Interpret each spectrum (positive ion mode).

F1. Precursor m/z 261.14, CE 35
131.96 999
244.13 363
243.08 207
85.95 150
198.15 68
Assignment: Tentative composition C11H21N2O5+. The call may need more than this one scan. tR 31.8 min.

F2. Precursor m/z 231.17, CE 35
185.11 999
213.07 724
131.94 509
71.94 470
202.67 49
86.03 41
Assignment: Tentative composition C11H23N2O3+. The call may need more than this one scan. tR 31.8 min.

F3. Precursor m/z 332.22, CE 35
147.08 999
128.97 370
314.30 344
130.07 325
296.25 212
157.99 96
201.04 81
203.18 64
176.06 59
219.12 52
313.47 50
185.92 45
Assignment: Tentative composition C15H30N3O5+. The call may need more than this one scan. tR 31.8 min.

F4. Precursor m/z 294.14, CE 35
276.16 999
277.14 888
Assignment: Tentative composition C14H20N3O4+. The call may need more than this one scan. tR 31.9 min.

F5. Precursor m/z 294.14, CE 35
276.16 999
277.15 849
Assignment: Tentative composition C14H20N3O4+. The call may need more than this one scan. tR 31.9 min.

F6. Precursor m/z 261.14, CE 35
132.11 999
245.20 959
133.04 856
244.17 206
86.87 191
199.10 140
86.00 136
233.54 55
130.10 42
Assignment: Tentative composition C11H21N2O5+. The call may need more than this one scan. tR 31.9 min.

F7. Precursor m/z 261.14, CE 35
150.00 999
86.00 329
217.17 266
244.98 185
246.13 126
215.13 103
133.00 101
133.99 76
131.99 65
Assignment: Tentative composition C11H21N2O5+. The call may need more than this one scan. tR 32.0 min.

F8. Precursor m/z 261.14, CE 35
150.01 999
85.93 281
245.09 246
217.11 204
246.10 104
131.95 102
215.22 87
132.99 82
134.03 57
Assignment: Tentative composition C11H21N2O5+. The call may need more than this one scan. tR 32.0 min.

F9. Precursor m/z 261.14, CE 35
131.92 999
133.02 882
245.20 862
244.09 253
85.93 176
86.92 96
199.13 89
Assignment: Tentative composition C11H21N2O5+. The call may need more than this one scan. tR 32.0 min.

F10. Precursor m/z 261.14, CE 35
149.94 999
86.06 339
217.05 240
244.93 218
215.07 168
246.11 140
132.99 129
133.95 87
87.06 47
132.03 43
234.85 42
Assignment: Tentative composition C11H21N2O5+. The call may need more than this one scan. tR 32.0 min.

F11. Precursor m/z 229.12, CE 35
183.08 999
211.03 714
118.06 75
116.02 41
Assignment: Tentative composition C10H17N2O4+. The call may need more than this one scan. tR 32.1 min.

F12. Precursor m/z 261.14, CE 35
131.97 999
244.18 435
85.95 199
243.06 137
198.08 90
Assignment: Tentative composition C11H21N2O5+. The call may need more than this one scan. tR 32.1 min.

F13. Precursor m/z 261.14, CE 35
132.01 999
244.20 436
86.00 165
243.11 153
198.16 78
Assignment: Tentative composition C11H21N2O5+. The call may need more than this one scan. tR 32.2 min.
Chance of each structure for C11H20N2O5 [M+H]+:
gamma-Glutamylleucine, CC(C)CC(NC(=O)CCC(N)C(=O)O)C(=O)O (35%)
gamma-Glu-Ile, CCC(C)C(NC(=O)CCC(N)C(=O)O)C(=O)O (13%)
2-[[(4S)-4-amino-4-carboxybutanoyl]amino]hexanoic acid, CCCCC(NC(=O)CCC(N)C(=O)O)C(=O)O (4%)
none of these (48%)

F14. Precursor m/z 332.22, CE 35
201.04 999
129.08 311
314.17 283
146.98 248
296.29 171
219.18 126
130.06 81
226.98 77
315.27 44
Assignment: Tentative composition C15H30N3O5+. The call may need more than this one scan. tR 32.2 min.

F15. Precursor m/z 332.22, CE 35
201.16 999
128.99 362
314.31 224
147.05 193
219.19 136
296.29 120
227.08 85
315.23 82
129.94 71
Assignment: Tentative composition C15H30N3O5+. The call may need more than this one scan. tR 32.2 min.

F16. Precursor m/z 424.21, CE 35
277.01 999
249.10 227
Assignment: Tentative composition C20H30N3O7+. The call may need more than this one scan. tR 32.4 min.

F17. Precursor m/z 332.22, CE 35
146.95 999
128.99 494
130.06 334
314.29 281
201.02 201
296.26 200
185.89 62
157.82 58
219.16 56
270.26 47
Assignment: Tentative composition C15H30N3O5+. The call may need more than this one scan. tR 32.6 min.

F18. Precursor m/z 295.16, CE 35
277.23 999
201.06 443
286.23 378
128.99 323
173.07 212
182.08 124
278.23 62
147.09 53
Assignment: Tentative composition C15H23N2O4+. The call may need more than this one scan. The spectrum may be mixed. tR 32.6 min.

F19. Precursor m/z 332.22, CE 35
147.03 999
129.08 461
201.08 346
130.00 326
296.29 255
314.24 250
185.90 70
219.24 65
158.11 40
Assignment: Tentative composition C15H30N3O5+. The call may need more than this one scan. tR 32.6 min.

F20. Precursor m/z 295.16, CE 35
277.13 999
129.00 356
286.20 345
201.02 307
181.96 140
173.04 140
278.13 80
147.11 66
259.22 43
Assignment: Tentative composition C15H23N2O4+. The call may need more than this one scan. The spectrum may be mixed. tR 32.6 min.

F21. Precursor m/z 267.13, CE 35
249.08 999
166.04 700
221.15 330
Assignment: Tentative composition C13H19N2O4+. The call may need more than this one scan. tR 32.6 min.

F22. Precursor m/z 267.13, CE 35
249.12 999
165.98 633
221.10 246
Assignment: Tentative composition C13H19N2O4+. The call may need more than this one scan. tR 32.7 min.

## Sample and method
Listed for the study as a whole: food metagenome, blank sample
MS platform: LTQ-FT (Thermo Fisher Scientific)
This injection: organism: food metagenome; food: Cheese (Parmesan)
Dataset: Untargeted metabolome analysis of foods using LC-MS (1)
